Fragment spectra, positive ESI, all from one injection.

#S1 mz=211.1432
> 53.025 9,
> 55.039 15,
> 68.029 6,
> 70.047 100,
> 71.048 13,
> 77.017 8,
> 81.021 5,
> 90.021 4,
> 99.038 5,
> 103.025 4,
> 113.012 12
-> Best ion formula, uncertain: C11H19N2O2+. Some main peaks are unassigned, so the spectrum may be mixed. Observed at 77 s.

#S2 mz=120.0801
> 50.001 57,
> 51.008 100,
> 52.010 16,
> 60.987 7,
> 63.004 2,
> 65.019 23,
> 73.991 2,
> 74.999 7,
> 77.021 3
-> The ion is C8H10N+. A better scan would help confirm this. Some main peaks are unassigned, so the spectrum may be mixed. Observed at 77 s.

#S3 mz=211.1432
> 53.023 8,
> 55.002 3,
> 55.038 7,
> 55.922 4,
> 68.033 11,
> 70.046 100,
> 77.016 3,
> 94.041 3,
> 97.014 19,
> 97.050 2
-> Best ion formula, uncertain: C11H19N2O2+. A better scan would help confirm this. Some main peaks are unassigned, so the spectrum may be mixed. Observed at 77 s.

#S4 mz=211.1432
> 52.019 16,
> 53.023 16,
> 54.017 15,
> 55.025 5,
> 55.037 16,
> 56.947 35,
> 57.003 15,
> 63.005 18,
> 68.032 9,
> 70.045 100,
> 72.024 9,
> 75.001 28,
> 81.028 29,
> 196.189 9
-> Best ion formula, uncertain: C11H19N2O2+. A better scan would help confirm this. Some main peaks are unassigned, so the spectrum may be mixed. Observed at 78 s.

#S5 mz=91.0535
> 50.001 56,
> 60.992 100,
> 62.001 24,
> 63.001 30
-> Best ion formula, uncertain: C7H7+. A better scan would help confirm this. Some main peaks are unassigned, so the spectrum may be mixed. Observed at 78 s.

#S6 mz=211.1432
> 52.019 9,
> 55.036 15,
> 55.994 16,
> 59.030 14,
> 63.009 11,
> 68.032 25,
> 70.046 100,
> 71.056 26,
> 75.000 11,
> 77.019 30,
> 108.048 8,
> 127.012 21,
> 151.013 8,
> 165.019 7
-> Best ion formula, uncertain: C11H19N2O2+. A better scan would help confirm this. Some main peaks are unassigned, so the spectrum may be mixed. Observed at 79 s.

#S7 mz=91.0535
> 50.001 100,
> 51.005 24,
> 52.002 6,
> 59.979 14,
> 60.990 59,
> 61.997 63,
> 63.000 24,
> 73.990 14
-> Best ion formula, uncertain: C7H7+. A better scan would help confirm this. Some main peaks are unassigned, so the spectrum may be mixed. Observed at 80 s.

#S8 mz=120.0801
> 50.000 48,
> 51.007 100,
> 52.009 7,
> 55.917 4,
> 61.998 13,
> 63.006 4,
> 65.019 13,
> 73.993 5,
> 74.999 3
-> Best ion formula, uncertain: C8H10N+. A better scan would help confirm this. Some main peaks are unassigned, so the spectrum may be mixed. Observed at 80 s.

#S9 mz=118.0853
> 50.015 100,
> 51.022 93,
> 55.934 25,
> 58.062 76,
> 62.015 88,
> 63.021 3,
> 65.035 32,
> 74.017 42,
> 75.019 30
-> The ion is C5H12NO2+. A better scan would help confirm this. Observed at 82 s.

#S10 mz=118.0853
> 50.015 100,
> 51.022 100 C4H3+,
> 56.053 15,
> 58.064 34 C3H8N+,
> 61.006 33,
> 62.015 28,
> 63.023 43,
> 74.015 47,
> 77.034 5,
> 90.900 9
-> Best ion formula, uncertain: C5H12NO2+. Class: Carboxylic acids and derivatives. (p = 0.67). Observed at 83 s.

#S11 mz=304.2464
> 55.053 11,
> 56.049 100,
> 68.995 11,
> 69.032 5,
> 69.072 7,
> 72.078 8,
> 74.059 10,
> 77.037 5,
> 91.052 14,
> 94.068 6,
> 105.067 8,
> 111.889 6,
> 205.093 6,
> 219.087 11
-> Fragments with one fitting formula: 74.059 C3H8NO+, 56.049 C3H6N+, 55.053 C4H7+. Formula candidates: C16H34NO4+ (score 0.36, explains 42%). Observed at 84 s.

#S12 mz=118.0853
> 50.013 100,
> 51.022 95 C4H3+,
> 58.065 75 C3H8N+,
> 61.005 17,
> 61.015 4,
> 62.014 39,
> 62.980 12,
> 64.031 24,
> 64.927 8,
> 64.952 6,
> 66.034 4,
> 67.030 6,
> 74.011 19
-> Best ion formula, uncertain: C5H12NO2+. (p = 0.67). Observed at 85 s.

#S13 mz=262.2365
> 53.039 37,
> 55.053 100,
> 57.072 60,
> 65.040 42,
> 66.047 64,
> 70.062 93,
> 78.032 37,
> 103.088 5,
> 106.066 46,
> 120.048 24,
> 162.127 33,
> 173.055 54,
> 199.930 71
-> The ion is C14H32NO3+. A better scan would help confirm this. Observed at 86 s.

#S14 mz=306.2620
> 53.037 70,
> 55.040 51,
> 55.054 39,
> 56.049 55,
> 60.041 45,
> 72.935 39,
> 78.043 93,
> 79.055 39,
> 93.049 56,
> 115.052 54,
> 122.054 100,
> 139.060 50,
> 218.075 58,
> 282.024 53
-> Best ion formula, uncertain: C16H36NO4+. A better scan would help confirm this. Some main peaks are unassigned, so the spectrum may be mixed. Observed at 90 s.

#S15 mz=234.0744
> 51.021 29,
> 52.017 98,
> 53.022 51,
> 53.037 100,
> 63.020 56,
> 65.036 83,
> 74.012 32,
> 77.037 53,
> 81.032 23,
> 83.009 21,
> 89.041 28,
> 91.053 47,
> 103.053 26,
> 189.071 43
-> Fragments with one fitting formula: 52.017 C3H2N+. Observed at 91 s.

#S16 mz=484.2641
> 70.062 60,
> 91.051 51,
> 95.021 39,
> 106.074 48,
> 127.054 100 C10H7+,
> 129.074 40,
> 138.051 51 C5H9NNaO2+,
> 170.107 52,
> 188.068 39,
> 193.100 71 C15H13+,
> 251.118 40,
> 285.123 52,
> 309.132 50,
> 327.102 43
-> Best ion formula, uncertain: C26H39NNaO6+. This ion alone may not settle the call. (p = 0.78). Observed at 93 s.

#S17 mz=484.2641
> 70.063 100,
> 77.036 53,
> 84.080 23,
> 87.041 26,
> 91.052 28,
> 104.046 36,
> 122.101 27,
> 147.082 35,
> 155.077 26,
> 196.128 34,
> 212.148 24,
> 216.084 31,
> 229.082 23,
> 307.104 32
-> Best ion formula, uncertain: C26H39NNaO6+. This ion alone may not settle the call. Observed at 93 s.

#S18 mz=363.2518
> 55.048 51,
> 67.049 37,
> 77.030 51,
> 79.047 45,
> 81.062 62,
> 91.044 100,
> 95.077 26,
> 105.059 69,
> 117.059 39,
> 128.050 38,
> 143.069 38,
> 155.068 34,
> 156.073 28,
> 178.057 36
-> The ion is C22H35O4+. A better scan would help confirm this. Some main peaks are unassigned, so the spectrum may be mixed. Observed at 97 s.

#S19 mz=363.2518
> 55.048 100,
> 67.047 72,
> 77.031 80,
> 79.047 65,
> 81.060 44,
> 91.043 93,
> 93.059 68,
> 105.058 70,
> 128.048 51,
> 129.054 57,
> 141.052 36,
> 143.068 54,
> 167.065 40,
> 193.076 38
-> The ion is C22H35O4+. A better scan would help confirm this. Some main peaks are unassigned, so the spectrum may be mixed. Observed at 98 s.

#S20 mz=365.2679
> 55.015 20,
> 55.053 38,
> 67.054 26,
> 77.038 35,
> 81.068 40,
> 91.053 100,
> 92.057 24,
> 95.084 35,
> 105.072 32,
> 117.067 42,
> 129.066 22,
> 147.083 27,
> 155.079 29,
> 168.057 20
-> Fragments with one fitting formula: 67.054 C5H7+, 55.053 C4H7+. Observed at 103 s.

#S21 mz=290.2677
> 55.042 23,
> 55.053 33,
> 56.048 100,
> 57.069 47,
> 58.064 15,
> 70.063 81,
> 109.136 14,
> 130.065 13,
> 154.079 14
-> The ion is C16H36NO3+. Observed at 105 s.

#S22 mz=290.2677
> 55.040 7,
> 56.051 76 C3H6N+,
> 57.069 32 C4H9+,
> 58.067 6,
> 67.042 47,
> 70.065 100 C4H8N+,
> 72.080 23 C4H10N+,
> 77.039 33 C6H5+,
> 81.055 27,
> 117.051 12,
> 152.056 31,
> 153.051 61,
> 157.080 41,
> 192.080 40
-> Ion C16H36NO3+, likely [M+H]+ of C16H35NO3; structure open. A better scan would help confirm this. (p = 0.82). Observed at 106 s.
Candidates for C16H35NO3 [M+H]+, with the chance of each: 2-[decyl-[2-(2-hydroxyethoxy)ethyl]amino]ethanol, CCCCCCCCCCN(CCO)CCOCCO (0.39) | 2-[2-decoxyethyl(2-hydroxyethyl)amino]ethanol, CCCCCCCCCCOCCN(CCO)CCO (0.27) | something else (0.34)

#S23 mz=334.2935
> 55.053 9 C4H7+,
> 56.048 35 C3H6N+,
> 57.067 34,
> 58.065 33 C3H8N+,
> 59.067 11,
> 70.063 100 C4H8N+,
> 71.070 27,
> 72.046 9,
> 77.043 8,
> 100.078 21,
> 120.086 18,
> 174.052 10,
> 216.073 12,
> 219.088 10
-> Best ion formula, uncertain: C18H40NO4+. (p = 0.59). Observed at 106 s.

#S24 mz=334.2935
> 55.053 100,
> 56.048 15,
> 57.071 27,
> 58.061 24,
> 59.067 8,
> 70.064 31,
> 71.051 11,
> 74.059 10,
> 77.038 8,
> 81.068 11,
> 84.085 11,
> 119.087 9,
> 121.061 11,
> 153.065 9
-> Fragments with one fitting formula: 74.059 C3H8NO+, 70.064 C4H8N+, 57.071 C4H9+, 56.048 C3H6N+, 55.053 C4H7+. Possible markers: 70.064 (proline immonium). Formula candidates: C18H40NO4+ (score 0.46, explains 53%). Observed at 106 s.

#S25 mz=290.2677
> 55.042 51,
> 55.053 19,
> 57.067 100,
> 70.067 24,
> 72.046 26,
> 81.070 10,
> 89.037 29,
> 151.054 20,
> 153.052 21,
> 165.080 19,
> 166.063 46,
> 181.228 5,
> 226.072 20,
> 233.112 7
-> The ion is C16H36NO3+. A better scan would help confirm this. Some main peaks are unassigned, so the spectrum may be mixed. Observed at 106 s.

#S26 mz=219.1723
> 51.022 49 C4H3+,
> 52.029 14,
> 53.038 18 C4H5+,
> 65.037 24 C5H5+,
> 67.053 19 C5H7+,
> 77.036 100,
> 78.045 19,
> 79.056 17,
> 91.053 49 C7H7+,
> 105.069 23 C8H9+,
> 115.054 58 C9H7+,
> 128.060 11,
> 129.056 12,
> 129.070 20
-> The ion is C15H23O+. (p = 0.99). Observed at 109 s.

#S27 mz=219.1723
> 51.024 51 C4H3+,
> 65.038 77 C5H5+,
> 76.027 29,
> 77.038 100 C6H5+,
> 79.051 36,
> 91.055 92 C7H7+,
> 104.038 23,
> 105.066 36,
> 115.055 34 C9H7+,
> 117.070 21 C9H9+,
> 126.051 20,
> 128.060 49,
> 139.052 43,
> 141.069 25
-> Ion C15H23O+, likely [M+H]+ of C15H22O; structure open. A better scan would help confirm this. (p = 0.87). Observed at 110 s.

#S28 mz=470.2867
> 55.053 48 C4H7+,
> 67.050 46,
> 69.036 100,
> 77.041 70,
> 79.053 63,
> 85.050 79,
> 91.048 30,
> 106.027 80,
> 129.056 56,
> 137.069 68,
> 179.072 41,
> 184.098 60 C9H14NO3+,
> 206.077 92 C9H13NNaO3+,
> 248.090 30
-> Best ion formula, uncertain: C26H41NNaO5+. This ion alone may not settle the call. (p = 0.61). Observed at 113 s.

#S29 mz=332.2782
> 55.019 22 C3H3O+,
> 55.054 15 C4H7+,
> 56.049 100 C3H6N+,
> 57.069 88 C4H9+,
> 58.065 86 C3H8N+,
> 69.064 12,
> 70.064 82 C4H8N+,
> 74.060 23 C3H8NO+,
> 82.061 16,
> 84.077 26,
> 85.049 12,
> 88.075 43 C4H10NO+,
> 127.049 15,
> 179.083 21
-> Ion C18H38NO4+, likely [M+H]+ of C18H37NO4; structure open. (p = 0.79). Observed at 114 s.
Candidates for C18H37NO4 [M+H]+, with the chance of each: 13-octyl-1,4,7,10-tetraoxa-13-azacyclopentadecane, CCCCCCCCN1CCOCCOCCOCCOCC1 (0.08) | CCCCCCCCCCN(CCO)CCOCCOC(C)=O (in silico) (0.04) | something else (0.88)

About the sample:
Organism or sample type: Antarctic bacteria
Instrument: Agilent QTOF
Preparation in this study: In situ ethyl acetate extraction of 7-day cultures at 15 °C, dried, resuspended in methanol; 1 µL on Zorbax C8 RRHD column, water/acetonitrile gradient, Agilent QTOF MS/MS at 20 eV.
This injection: medium: CGA; treatment: sodium nitroprusside (SNP)
Title: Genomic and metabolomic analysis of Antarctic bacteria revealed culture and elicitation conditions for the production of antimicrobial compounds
